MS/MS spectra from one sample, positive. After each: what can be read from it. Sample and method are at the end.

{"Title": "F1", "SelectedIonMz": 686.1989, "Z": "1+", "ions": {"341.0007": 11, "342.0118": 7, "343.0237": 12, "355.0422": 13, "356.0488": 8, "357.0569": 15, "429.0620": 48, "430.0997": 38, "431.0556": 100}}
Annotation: Likely siloxane background ion. This scan alone may not settle the call. tR 1282 s.

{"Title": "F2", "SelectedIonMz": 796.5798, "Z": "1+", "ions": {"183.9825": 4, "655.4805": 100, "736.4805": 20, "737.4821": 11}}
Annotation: Tentative composition C45H83NO8P+. Much of the strong signal is not assigned to this ion. tR 1336 s.

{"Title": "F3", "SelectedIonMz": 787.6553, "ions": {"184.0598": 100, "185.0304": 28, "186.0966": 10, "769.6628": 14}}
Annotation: Tentative composition C45H90N2O6P+. What was isolated is the M+2 isotope of that ion. tR 1317 s.

{"Title": "F4", "SelectedIonMz": 807.6307, "Z": "1+", "ions": {"146.9814": [11, "C2H5NaO4P+"], "584.5748": 3, "624.5672": 100, "748.5591": [33, "C42H80NNaO6P+ loss of C3H9N"]}}
Annotation: Tentatively the lipid SM 40:2;O2 (C45H89N2O6P, [M+Na]+). tR 1332 s.

{"Title": "F5", "SelectedIonMz": 778.5696, "Z": "1+", "ions": {"361.2444": 5, "387.2748": 44, "392.2680": 100, "418.2610": [24, "C25H39O3P+•"], "637.5281": [6, "C39H74O4P+ loss of C6H7NO3"], "760.5200": 13}}
Annotation: The ion is C45H81NO7P+. Likely class: Glycerophospholipids. This scan alone may not settle the call. tR 1298 s.

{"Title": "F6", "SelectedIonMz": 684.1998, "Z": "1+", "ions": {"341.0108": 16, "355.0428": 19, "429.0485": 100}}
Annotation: Likely siloxane background ion. This scan alone may not settle the call. tR 1281 s.

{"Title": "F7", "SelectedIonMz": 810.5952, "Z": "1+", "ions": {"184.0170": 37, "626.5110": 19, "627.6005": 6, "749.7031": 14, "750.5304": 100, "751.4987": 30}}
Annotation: Tentative composition C46H85NO8P+. This scan alone may not settle the call. Much of the strong signal is not assigned to this ion. tR 1234 s.

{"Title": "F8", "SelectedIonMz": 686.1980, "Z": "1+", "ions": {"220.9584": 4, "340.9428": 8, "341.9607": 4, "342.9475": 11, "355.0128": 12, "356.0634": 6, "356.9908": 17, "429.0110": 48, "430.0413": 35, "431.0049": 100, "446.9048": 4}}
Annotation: Likely siloxane background ion. This scan alone may not settle the call. tR 1291 s.

{"Title": "F9", "SelectedIonMz": 832.5776, "Z": "1+", "ions": {"146.9814": [38, "C2H5NaO4P+"], "341.3039": [7, "C21H41O3+"], "489.2365": 4, "627.5336": [15, "C41H71O4+"], "649.5143": 100, "773.5063": [17, "C43H75NaO8P+ loss of C3H9N"], "832.5813": [5, "C46H84NNaO8P+ (precursor)"]}}
Annotation: Tentatively the lipid PC 38:4 (C46H84NO8P, [M+Na]+). tR 1231 s.

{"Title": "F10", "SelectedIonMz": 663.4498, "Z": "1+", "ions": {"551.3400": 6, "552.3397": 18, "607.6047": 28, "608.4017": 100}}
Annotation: The ion is C42H64O4P+. This scan alone may not settle the call. tR 1246 s.

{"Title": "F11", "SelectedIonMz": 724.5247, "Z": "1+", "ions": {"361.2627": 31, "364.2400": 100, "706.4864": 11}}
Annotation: Tentative composition C41H75NO7P+. tR 1196 s.

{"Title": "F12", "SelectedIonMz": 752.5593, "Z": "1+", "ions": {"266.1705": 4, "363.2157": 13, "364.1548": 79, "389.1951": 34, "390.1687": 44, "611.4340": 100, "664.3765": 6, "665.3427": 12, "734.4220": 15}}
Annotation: Tentative formulas, best first: C41H79NNaO9+ (75% of fragment height). tR 1253 s.

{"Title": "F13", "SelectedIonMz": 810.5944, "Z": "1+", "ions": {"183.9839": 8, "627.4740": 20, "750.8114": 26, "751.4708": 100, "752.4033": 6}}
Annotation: Tentative composition C46H85NO8P+. Much of the strong signal is not assigned to this ion. tR 1303 s.

{"Title": "F14", "SelectedIonMz": 808.5768, "ions": {"146.9815": [54, "C2H5NaO4P+"], "184.0730": 3, "465.2371": 3, "603.5341": [29, "C39H71O4+"], "625.5156": 100, "749.5080": [68, "C41H75NaO8P+ loss of C3H9N"], "808.5812": [46, "C44H84NNaO8P+ (precursor)"]}}
Annotation: Tentative composition C44H84NNaO8P+. Likely class: Glycerophospholipids. tR 1233 s.

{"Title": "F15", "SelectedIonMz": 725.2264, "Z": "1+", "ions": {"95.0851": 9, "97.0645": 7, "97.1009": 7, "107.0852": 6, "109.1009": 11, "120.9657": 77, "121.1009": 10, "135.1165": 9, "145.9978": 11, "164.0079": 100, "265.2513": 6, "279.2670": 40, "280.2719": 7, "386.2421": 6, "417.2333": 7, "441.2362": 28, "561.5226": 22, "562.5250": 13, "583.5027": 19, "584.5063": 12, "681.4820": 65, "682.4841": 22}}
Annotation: Tentative composition C33H41O18+. This scan alone may not settle the call. Much of the strong signal is not assigned to this ion. tR 1288 s.

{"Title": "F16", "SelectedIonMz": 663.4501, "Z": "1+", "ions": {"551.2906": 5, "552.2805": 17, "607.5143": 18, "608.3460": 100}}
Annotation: The ion is C42H64O4P+. This scan alone may not settle the call. Much of the strong signal is not assigned to this ion. tR 1255 s.

{"Title": "F17", "SelectedIonMz": 619.5264, "Z": "1+", "ions": {"95.0851": [18, "C7H11+"], "97.1007": [12, "C7H13+"], "109.1009": [16, "C8H13+"], "111.1163": [8, "C8H15+"], "121.1009": [11, "C9H13+"], "123.1166": [12, "C9H15+"], "133.1010": [6, "C10H13+"], "135.1167": [9, "C10H15+"], "137.1323": [7, "C10H17+"], "147.1165": [6, "C11H15+"], "149.1322": [8, "C11H17+"], "151.1480": [6, "C11H19+"], "161.1321": [6, "C12H17+"], "163.1478": [6, "C12H19+"], "263.2364": [9, "C18H31O+"], "337.2734": [8, "C21H37O3+"], "339.2884": [8, "C21H39O3+"], "509.4712": [9, "C36H61O+ loss of C3H10O4"], "527.4810": [58, "C36H63O2+ loss of C3H8O3"], "545.4916": [53, "C36H65O3+ loss of C3H6O2"], "601.5179": [43, "C39H69O4+ loss of H2O"], "619.5282": [100, "C39H71O5+ (precursor)"]}}
Annotation: C39H71O5+; most likely C39H70O5 as [M+H]+. No structure assigned. tR 1339 s.

{"Title": "F18", "SelectedIonMz": 601.5157, "Z": "1+", "ions": {"93.0695": [6, "C7H9+"], "95.0851": [26, "C7H11+"], "97.1007": [9, "C7H13+"], "107.0852": [7, "C8H11+"], "109.1009": [19, "C8H13+"], "111.1165": [4, "C8H15+"], "121.1009": [14, "C9H13+"], "123.1166": [12, "C9H15+"], "133.1010": [4, "C10H13+"], "135.1167": [13, "C10H15+"], "137.1323": [6, "C10H17+"], "149.1323": [9, "C11H17+"], "161.1322": [4, "C12H17+"], "163.1478": [6, "C12H19+"], "175.1477": [4, "C13H19+"], "245.2259": [5, "C18H29+"], "247.2418": [5, "C18H31+"], "263.2365": [16, "C18H31O+"], "265.2522": [7, "C18H33O+"], "527.4811": [12, "C36H63O2+ loss of C3H6O2"], "545.4922": [18, "C36H65O3+ loss of C3H4O"], "601.5182": [100, "C39H69O4+ (precursor)"]}}
Annotation: Tentative composition C39H69O4+. tR 1333 s.

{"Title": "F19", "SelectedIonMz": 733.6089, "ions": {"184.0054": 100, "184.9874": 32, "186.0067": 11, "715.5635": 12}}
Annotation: Tentative composition C41H84N2O6P+. What was isolated is the M+2 isotope of that ion. tR 1202 s.

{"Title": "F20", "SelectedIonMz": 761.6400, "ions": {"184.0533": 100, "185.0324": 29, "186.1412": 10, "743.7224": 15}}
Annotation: Tentative composition C43H88N2O6P+. What was isolated is the M+2 isotope of that ion. tR 1305 s.

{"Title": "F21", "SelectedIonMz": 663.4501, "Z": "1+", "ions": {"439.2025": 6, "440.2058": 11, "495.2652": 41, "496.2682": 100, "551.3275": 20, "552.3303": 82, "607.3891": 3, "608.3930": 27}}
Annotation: [M+H]+ of C42H63O4P, probably Tris(2,4-di-tert-butylphenyl)phosphate, CC(C)(C)c1ccc(OP(=O)(Oc2ccc(C(C)(C)C)cc2C(C)(C)C)Oc2ccc(C(C)(C)C)cc2C(C)(C)C)c(C(C)(C)C)c1. Much of the strong signal is not assigned to this ion. tR 1255 s.

{"Title": "F22", "SelectedIonMz": 750.5396, "Z": "1+", "ions": {"361.2538": 24, "364.3340": 9, "387.2628": [5, "C21H40O4P+"], "390.2310": [100, "C23H35O3P+•"], "732.5054": [12, "C43H73O7P+•"]}}
Annotation: Tentative composition C43H77NO7P+. This scan alone may not settle the call. tR 1207 s.

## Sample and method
Organism or sample type: Homo sapiens
Acquired on: LTQ Velos ETD
Method: LC-MS/MS lipidomics positive mode
Clinical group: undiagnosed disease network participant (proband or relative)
Material: blood plasma
Dataset: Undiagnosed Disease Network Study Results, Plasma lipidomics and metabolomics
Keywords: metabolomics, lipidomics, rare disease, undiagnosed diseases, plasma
